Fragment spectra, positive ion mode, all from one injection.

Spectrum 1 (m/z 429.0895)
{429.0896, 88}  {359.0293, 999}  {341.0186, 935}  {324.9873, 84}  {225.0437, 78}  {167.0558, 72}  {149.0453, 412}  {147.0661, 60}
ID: Reads as siloxane background ion. RT 2995 s.

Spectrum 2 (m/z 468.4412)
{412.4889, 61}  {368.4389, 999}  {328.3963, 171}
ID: The ion is C29H58NO3+. A better scan would help confirm this. RT 3050 s.

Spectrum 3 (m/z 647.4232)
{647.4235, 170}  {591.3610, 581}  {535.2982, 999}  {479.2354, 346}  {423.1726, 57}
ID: Tentative formulas, best first: C30H63O14+ (95% of fragment height). Top candidate: [M+H]+ of C30H62O14. Assuming C30H63O14+: fragment formulas: 591.3610 C26H55O14+, 535.2982 C22H47O14+, 479.2354 C18H39O14+, 423.1726 C14H31O14+. Mass differences fit C4H8 to 591.3610. RT 3033 s.

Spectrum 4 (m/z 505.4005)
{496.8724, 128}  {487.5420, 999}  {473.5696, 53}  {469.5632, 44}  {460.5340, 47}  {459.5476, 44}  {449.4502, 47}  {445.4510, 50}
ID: The ion is C30H53N2O4+. A better scan would help confirm this. Some main peaks are unassigned, so the spectrum may be mixed. RT 3030 s.

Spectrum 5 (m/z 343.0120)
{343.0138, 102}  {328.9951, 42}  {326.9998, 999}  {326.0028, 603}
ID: Reads as inorganic or metal-containing ion. A better scan would help confirm this. RT 3002 s.

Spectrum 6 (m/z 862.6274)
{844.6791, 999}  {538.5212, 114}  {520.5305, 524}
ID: Best ion formula, uncertain: C46H88NO13+. A better scan would help confirm this. Some main peaks are unassigned, so the spectrum may be mixed. RT 3020 s.

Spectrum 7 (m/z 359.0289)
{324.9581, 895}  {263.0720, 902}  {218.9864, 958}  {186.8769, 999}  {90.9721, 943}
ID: Reads as inorganic or metal-containing ion. RT 3000 s.

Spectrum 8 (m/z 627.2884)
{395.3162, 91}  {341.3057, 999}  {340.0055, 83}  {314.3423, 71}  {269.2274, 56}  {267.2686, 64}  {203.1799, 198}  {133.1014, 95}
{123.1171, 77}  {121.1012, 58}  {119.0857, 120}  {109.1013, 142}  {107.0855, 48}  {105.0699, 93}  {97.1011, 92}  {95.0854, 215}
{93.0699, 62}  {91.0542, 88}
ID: Tentative formulas, best first: C27H47O16+ (96% of fragment height). Low-mass fragments fit 133.1014 C10H13+, 123.1171 C9H15+, 121.1012 C9H13+, 119.0857 C9H11+, 109.1013 C8H13+, 105.0699 C8H9+, 97.1011 C7H13+, 95.0854 C7H11+, 93.0699 C7H9+, 91.0542 C7H7+. RT 3023 s.

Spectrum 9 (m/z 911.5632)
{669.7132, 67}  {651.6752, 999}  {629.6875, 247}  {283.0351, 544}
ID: Best ion formula, uncertain: C47H85NaO13P+. A better scan would help confirm this. Some main peaks are unassigned, so the spectrum may be mixed. RT 3041 s.

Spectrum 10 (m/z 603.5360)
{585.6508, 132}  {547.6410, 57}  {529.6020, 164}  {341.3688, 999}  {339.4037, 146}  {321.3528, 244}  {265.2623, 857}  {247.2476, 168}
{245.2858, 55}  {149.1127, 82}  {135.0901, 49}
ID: Best ion formula, uncertain: C39H71O4+. Some main peaks are unassigned, so the spectrum may be mixed. RT 3023 s.

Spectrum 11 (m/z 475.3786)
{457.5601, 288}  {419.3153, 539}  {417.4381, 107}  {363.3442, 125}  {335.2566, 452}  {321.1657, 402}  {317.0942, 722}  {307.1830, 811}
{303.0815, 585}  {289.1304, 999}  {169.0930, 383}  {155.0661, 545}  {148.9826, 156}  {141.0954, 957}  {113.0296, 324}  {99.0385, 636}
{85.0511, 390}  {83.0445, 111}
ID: The ion is C30H51O4+. A better scan would help confirm this. Some main peaks are unassigned, so the spectrum may be mixed. RT 3019 s.

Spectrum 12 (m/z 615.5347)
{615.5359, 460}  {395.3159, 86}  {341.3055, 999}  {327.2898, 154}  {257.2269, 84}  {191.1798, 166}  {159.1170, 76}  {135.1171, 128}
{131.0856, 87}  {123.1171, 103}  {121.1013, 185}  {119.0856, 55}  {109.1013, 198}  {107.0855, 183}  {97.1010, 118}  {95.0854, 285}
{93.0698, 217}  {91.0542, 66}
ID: Best ion formula, uncertain: C40H71O4+. Likely class: Glycerolipids. RT 3002 s.
Peak assignments: 615.5359 C40H71O4+ (precursor); 395.3159 C24H43O4+; 341.3055 C21H41O3+; 327.2898 C20H39O3+; 257.2269 C19H29+; 191.1798 C14H23+; 159.1170 C12H15+; 135.1171 C10H15+; 131.0856 C10H11+; 123.1171 C9H15+; 121.1013 C9H13+; 119.0856 C9H11+; 109.1013 C8H13+; 107.0855 C8H11+; 97.1010 C7H13+; 95.0854 C7H11+; 93.0698 C7H9+; 91.0542 C7H7+

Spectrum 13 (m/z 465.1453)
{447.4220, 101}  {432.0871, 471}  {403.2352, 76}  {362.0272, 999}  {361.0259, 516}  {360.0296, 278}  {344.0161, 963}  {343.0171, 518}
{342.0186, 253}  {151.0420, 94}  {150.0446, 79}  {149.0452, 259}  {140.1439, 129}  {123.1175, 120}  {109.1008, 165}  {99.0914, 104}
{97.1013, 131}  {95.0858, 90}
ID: Low-mass fragments fit 140.1439 C9H18N+, 123.1175 C9H15+, 109.1008 C8H13+, 99.0914 C5H11N2+, 97.1013 C7H13+, 95.0858 C7H11+. RT 2997 s.

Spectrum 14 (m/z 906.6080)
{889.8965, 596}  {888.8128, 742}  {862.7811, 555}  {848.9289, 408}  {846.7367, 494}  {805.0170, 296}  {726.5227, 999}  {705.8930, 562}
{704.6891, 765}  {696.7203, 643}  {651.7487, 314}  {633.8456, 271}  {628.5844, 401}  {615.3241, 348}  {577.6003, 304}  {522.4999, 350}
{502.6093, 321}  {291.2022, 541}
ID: Best ion formula, uncertain: C47H89NO13P+. A better scan would help confirm this. Some main peaks are unassigned, so the spectrum may be mixed. RT 3031 s.

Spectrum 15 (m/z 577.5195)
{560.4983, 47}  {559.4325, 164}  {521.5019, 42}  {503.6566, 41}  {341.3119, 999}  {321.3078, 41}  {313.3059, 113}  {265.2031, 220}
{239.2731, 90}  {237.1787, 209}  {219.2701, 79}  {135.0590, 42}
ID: The ion is C37H69O4+. A better scan would help confirm this. Some main peaks are unassigned, so the spectrum may be mixed. RT 3035 s.

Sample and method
Organism or sample type: Homo sapiens
Mass spectrometer: LTQ Orbitrap Velos
Method: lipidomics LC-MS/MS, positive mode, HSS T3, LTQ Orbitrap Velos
Material: primary lung fibroblasts
Treatment: icMERS-CoV infection
Time: 48 h
Dataset: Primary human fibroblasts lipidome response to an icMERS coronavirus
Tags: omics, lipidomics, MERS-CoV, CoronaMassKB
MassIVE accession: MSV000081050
